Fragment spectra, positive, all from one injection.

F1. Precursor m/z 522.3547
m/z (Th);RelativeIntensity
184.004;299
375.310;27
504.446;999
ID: Best ion formula, uncertain: C26H53NO7P+. This scan alone may not settle the call. Some main peaks are unassigned, so the spectrum may be mixed. It comes off at 93.9 min. CE 35.

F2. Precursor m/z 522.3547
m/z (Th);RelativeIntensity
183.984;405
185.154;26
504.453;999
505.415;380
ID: Best ion formula, uncertain: C26H53NO7P+. This scan alone may not settle the call. Some main peaks are unassigned, so the spectrum may be mixed. It comes off at 93.9 min. CE 35.

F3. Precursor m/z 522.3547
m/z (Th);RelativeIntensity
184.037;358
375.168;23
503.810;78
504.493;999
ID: Best ion formula, uncertain: C26H53NO7P+. Some main peaks are unassigned, so the spectrum may be mixed. It comes off at 93.9 min. CE 35.

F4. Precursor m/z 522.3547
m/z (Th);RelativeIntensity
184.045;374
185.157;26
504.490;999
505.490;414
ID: Best ion formula, uncertain: C26H53NO7P+. Some main peaks are unassigned, so the spectrum may be mixed. It comes off at 93.9 min. CE 35.

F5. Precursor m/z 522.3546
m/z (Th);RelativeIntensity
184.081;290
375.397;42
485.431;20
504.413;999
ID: Best ion formula, uncertain: C26H53NO7P+. This scan alone may not settle the call. Some main peaks are unassigned, so the spectrum may be mixed. It comes off at 93.9 min. CE 35.

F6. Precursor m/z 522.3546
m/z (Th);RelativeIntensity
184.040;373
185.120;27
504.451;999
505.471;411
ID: Best ion formula, uncertain: C26H53NO7P+. Some main peaks are unassigned, so the spectrum may be mixed. It comes off at 93.9 min. CE 35.

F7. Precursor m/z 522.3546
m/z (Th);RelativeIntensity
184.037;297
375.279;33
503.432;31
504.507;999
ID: Best ion formula, uncertain: C26H53NO7P+. Some main peaks are unassigned, so the spectrum may be mixed. It comes off at 94.0 min. CE 35.

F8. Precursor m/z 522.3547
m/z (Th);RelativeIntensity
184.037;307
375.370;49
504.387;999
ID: Best ion formula, uncertain: C26H53NO7P+. Some main peaks are unassigned, so the spectrum may be mixed. It comes off at 94.0 min. CE 35.

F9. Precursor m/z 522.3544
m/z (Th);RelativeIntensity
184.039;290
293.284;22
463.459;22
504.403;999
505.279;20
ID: Best ion formula, uncertain: C26H53NO7P+. Some main peaks are unassigned, so the spectrum may be mixed. It comes off at 94.3 min. CE 35.

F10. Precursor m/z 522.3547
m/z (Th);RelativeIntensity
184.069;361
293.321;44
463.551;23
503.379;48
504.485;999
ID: Best ion formula, uncertain: C26H53NO7P+. Some main peaks are unassigned, so the spectrum may be mixed. It comes off at 94.4 min. CE 35.

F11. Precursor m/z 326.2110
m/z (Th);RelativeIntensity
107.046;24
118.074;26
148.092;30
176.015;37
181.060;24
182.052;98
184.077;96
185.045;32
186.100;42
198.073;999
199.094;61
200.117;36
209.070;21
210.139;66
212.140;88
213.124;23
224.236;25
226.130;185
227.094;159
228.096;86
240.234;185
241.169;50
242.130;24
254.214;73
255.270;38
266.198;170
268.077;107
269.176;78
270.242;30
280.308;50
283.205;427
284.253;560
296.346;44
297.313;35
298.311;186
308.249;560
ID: Best ion formula, uncertain: C21H28NO2+. Some main peaks are unassigned, so the spectrum may be mixed. It comes off at 94.6 min. CE 35.

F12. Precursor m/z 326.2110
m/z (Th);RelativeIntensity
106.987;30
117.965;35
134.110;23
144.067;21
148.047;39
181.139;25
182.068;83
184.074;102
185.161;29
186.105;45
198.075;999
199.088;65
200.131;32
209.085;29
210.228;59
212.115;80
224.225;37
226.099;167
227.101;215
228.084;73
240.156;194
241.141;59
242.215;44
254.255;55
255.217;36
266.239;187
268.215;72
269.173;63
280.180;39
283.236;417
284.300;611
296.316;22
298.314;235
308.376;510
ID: Best ion formula, uncertain: C21H28NO2+. Some main peaks are unassigned, so the spectrum may be mixed. It comes off at 94.7 min. CE 35.

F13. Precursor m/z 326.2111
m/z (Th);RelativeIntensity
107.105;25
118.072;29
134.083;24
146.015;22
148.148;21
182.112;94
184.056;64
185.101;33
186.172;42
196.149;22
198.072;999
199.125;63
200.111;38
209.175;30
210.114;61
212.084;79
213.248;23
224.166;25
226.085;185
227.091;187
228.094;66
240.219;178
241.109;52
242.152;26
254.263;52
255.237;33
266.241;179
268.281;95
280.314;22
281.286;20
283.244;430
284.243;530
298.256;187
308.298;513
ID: Best ion formula, uncertain: C21H28NO2+. Some main peaks are unassigned, so the spectrum may be mixed. It comes off at 94.7 min. CE 35.

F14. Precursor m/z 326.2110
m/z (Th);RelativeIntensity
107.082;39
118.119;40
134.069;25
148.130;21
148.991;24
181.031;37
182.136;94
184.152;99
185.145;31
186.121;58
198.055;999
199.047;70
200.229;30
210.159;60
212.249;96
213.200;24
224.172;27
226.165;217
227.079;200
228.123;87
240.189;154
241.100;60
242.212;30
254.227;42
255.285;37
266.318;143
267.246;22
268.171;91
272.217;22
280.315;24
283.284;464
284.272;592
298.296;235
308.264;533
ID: Best ion formula, uncertain: C21H28NO2+. Some main peaks are unassigned, so the spectrum may be mixed. It comes off at 94.8 min. CE 35.

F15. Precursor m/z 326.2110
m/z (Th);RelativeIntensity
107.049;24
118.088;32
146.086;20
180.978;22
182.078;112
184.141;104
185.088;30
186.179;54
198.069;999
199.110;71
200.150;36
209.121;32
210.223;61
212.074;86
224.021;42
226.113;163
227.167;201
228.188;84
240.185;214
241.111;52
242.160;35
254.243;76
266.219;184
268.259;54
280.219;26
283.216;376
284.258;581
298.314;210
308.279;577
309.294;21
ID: Best ion formula, uncertain: C21H28NO2+. Some main peaks are unassigned, so the spectrum may be mixed. It comes off at 94.9 min. CE 35.

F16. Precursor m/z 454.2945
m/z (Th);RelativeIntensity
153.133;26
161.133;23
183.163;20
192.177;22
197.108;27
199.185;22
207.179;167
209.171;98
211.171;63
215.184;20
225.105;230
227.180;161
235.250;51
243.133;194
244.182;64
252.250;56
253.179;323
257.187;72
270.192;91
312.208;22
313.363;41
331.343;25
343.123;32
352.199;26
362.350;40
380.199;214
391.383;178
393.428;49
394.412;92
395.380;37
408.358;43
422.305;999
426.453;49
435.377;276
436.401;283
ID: Best ion formula, uncertain: C28H40NO4+. It comes off at 95.3 min. CE 35.

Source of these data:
Listed for the study as a whole: Petroselinum crispum, blank sample
Mass spectrometer: LTQ-FT (Thermo Fisher Scientific)
Sample: cultivar: Paramount; tissue: root; organism: Petroselinum crispum; treatment: cultivation shelf grown, 34S labeled
Project: LC-MS analysis of parsley
